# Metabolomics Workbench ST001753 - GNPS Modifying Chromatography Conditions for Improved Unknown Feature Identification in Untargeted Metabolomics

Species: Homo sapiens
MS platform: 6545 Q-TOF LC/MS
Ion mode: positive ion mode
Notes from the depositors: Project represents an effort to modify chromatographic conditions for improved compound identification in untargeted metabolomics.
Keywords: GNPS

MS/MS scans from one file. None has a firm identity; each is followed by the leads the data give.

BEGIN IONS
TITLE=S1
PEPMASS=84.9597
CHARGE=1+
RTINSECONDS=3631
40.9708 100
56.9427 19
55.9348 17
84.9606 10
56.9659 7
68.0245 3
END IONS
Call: Likely inorganic or metal-containing ion.

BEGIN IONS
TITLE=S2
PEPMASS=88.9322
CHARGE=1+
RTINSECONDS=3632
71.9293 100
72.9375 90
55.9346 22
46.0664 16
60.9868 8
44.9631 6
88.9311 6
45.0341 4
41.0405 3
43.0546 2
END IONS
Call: Likely inorganic or metal-containing ion.

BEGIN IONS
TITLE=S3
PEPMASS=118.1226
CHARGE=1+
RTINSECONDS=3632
58.0656 100 C3H8N+ loss of C3H8O
44.0501 91 C2H6N+ loss of C4H10O
72.0811 65 C4H10N+ loss of C2H6O
59.0733 65
100.1118 40 C6H14N+ loss of H2O
45.0340 34 C2H5O+ loss of C4H11N
74.0964 19 C4H12N+ loss of C2H4O
118.1229 14 C6H16NO+ precursor
46.0654 12 C2H8N+ loss of C4H8O
72.9356 12
71.9293 7
55.9351 5
91.0535 5
89.9393 3
46.9884 2
83.9403 2
END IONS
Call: [M+H]+ of C6H15NO, probably N,N-Diethylethanolamine, CCN(CC)CCO. Class: Organonitrogen compounds.
Structure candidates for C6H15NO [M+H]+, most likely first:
  N,N-Diethylethanolamine, CCN(CC)CCO: 0.80
  other: 0.20

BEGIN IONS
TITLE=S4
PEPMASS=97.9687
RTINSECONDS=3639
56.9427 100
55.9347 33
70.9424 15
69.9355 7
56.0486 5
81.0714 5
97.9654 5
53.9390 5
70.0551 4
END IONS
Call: Likely inorganic or metal-containing ion.

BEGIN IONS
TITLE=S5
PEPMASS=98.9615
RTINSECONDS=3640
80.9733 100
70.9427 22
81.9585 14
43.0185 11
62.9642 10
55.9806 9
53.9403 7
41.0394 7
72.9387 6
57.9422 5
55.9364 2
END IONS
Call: Likely inorganic or metal-containing ion.

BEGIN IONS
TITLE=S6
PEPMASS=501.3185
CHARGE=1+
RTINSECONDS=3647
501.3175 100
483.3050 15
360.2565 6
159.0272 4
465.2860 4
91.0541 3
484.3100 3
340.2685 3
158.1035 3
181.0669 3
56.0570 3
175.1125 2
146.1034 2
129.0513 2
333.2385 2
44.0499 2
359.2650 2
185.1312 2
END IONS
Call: Ion C28H46NaO6+, likely [M+Na]+ of C28H46O6; structure open.

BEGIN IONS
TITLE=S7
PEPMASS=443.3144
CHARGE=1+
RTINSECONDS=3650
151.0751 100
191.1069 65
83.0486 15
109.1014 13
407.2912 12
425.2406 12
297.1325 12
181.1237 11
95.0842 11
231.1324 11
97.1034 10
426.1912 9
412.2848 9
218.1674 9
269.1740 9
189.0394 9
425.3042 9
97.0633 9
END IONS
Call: Formula candidates: C28H43O4+ 0.65. If C28H43O4+: fragments: 425.3042 C28H41O3+, 269.1740 C15H25O4+, 191.1069 C12H15O2+, 151.0751 C9H11O2+, 109.1014 C8H13+, 83.0486 C5H7O+. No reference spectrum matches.

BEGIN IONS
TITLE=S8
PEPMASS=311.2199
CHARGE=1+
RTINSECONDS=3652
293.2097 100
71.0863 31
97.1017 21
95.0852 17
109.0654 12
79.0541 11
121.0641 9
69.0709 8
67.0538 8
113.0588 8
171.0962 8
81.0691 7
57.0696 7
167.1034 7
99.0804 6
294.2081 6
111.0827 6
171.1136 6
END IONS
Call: Precursor loses H2O to 293.2097. Fragments with one fitting formula: 99.0804 C6H11O+, 95.0852 C7H11+, 79.0541 C6H7+, 67.0538 C5H7+, 57.0696 C4H9+. No formula scored well. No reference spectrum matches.

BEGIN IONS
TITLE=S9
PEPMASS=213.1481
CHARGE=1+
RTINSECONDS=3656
55.0547 100 C4H7+ loss of C8H14O3
67.0547 95 C5H7+ loss of C7H14O3
81.0698 59 C6H9+ loss of C6H12O3
69.0696 55 C5H9+ loss of C7H12O3
79.0530 49
93.0686 46
107.0845 40 C8H11+ loss of C4H10O3
84.9365 32
91.9203 24
171.1152 23
153.8629 23
58.9627 20
153.0695 19
129.0677 15
91.0560 14
59.0527 14
172.1208 13
131.0872 11
END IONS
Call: Tentative composition C12H21O3+.

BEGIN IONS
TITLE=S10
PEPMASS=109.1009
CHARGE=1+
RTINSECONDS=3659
67.0542 100 C5H7+ loss of C3H6
55.0544 58 C4H7+ loss of C4H6
41.0390 30 C3H5+ loss of C5H8
65.0396 30
109.1017 20 C8H13+ precursor
81.0679 17
43.0175 10
43.0542 8 C3H7+ loss of C5H6
93.0475 7
79.0552 7
53.9769 5
46.9878 4
80.0610 4
107.0481 4
54.9369 4
END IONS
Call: Tentative composition C8H13+. The call may need more than this one scan.

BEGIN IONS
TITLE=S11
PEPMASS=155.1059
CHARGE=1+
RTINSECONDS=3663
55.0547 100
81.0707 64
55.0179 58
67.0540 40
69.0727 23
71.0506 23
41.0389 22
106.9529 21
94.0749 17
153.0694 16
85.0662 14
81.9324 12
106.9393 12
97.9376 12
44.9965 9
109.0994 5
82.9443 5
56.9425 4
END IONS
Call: Fragments with one fitting formula: 67.0540 C5H7+, 55.0179 C3H3O+, 41.0389 C3H5+. No formula scored well. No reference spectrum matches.

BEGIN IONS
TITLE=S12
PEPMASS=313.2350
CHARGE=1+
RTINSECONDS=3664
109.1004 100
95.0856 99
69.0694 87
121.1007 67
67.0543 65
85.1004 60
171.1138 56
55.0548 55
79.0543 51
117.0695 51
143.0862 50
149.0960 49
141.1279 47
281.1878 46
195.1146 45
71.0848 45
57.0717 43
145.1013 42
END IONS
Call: Fragments with one fitting formula: 121.1007 C9H13+, 95.0856 C7H11+, 79.0543 C6H7+, 69.0694 C5H9+, 67.0543 C5H7+. No formula scored well. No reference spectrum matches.

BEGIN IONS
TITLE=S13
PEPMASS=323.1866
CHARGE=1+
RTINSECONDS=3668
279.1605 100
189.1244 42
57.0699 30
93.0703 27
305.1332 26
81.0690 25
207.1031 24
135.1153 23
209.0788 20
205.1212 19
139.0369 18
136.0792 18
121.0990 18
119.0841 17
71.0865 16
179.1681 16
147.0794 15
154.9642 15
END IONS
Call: Fragments with one fitting formula: 57.0699 C4H9+. No formula scored well. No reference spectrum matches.

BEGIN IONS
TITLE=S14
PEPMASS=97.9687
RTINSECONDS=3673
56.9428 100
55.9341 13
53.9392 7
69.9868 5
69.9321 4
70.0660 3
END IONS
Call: Likely inorganic or metal-containing ion.

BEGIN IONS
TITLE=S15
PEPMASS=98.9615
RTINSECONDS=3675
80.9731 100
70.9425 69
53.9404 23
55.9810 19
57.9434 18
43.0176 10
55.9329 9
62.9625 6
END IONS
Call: Likely inorganic or metal-containing ion.

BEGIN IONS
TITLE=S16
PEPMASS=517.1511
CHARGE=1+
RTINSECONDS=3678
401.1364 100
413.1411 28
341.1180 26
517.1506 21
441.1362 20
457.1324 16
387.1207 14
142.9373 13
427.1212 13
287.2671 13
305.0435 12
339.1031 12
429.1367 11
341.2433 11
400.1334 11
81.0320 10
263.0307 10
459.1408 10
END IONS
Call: Precursor loses C6H8O6 to 341.1180. No formula scored well. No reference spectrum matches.

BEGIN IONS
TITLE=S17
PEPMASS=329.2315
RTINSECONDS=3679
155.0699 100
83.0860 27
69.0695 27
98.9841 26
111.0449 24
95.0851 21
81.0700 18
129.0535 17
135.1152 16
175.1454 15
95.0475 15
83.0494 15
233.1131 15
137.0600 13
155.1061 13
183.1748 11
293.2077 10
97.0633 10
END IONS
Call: Fragments with one fitting formula: 155.1061 C9H15O2+, 155.0699 C8H11O3+, 95.0851 C7H11+, 83.0494 C5H7O+, 81.0700 C6H9+, 69.0695 C5H9+. Formula candidates: C18H33O5+ 0.19. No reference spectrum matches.

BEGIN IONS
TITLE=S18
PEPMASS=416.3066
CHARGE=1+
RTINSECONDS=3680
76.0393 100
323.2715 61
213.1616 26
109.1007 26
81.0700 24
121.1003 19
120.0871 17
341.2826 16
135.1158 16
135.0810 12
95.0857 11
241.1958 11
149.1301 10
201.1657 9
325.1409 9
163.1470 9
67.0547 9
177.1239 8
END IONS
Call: Fragments with one fitting formula: 109.1007 C8H13+, 95.0857 C7H11+, 81.0700 C6H9+, 76.0393 C2H6NO2+. No formula scored well. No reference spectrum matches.

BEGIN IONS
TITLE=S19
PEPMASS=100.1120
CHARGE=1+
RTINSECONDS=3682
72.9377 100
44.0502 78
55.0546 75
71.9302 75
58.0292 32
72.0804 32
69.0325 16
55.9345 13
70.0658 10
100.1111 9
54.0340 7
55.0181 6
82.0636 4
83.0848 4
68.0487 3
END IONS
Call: Ion C6H14N+, likely [M+H]+ of C6H13N; structure open. Much of the strong signal is not assigned to this ion.

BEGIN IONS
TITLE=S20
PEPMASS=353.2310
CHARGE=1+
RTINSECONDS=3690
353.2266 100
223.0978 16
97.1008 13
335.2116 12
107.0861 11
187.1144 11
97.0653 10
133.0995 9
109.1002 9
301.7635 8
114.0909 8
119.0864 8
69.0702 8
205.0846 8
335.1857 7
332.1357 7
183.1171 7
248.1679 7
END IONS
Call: Fragments with one fitting formula: 114.0909 C6H12NO+, 97.1008 C7H13+, 69.0702 C5H9+. No formula scored well. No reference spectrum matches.

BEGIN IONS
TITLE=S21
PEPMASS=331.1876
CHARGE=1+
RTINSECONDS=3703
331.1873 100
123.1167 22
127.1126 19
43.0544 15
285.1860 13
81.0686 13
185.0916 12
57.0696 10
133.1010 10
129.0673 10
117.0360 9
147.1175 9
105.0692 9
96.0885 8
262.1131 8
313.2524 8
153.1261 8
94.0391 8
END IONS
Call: Tentative composition C18H28NaO4+.

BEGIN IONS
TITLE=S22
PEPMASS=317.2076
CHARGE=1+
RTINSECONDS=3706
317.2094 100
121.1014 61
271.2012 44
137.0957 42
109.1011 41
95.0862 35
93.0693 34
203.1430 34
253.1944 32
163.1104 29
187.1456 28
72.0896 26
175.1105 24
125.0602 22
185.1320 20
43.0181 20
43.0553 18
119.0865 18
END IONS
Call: Precursor loses CH2O2 to 271.2012. Fragments with one fitting formula: 137.0957 C9H13O+, 121.1014 C9H13+, 109.1011 C8H13+, 43.0181 C2H3O+. Formula candidates: C15H29N2O5+ 0.19. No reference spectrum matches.

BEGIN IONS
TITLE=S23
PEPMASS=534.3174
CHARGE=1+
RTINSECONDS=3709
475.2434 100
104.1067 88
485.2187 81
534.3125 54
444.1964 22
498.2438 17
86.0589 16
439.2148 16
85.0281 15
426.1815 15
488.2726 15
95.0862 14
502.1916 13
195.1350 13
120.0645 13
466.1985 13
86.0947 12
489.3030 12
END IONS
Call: Precursor loses C3H9N to 475.2434. Fragments with one fitting formula: 104.1067 C5H14NO+, 85.0281 C4H5O2+. No formula scored well. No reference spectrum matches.

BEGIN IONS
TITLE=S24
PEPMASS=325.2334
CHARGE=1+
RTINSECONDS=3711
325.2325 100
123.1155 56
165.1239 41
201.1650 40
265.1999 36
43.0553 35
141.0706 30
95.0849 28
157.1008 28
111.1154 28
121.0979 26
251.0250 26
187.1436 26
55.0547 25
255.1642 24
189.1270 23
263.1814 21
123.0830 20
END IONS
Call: Fragments with one fitting formula: 95.0849 C7H11+. No formula scored well. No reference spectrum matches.

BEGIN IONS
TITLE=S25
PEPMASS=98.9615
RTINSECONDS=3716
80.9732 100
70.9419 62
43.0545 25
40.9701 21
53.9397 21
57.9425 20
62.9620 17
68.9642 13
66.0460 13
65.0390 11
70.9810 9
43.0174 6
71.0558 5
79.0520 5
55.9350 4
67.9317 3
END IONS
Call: Likely inorganic or metal-containing ion.
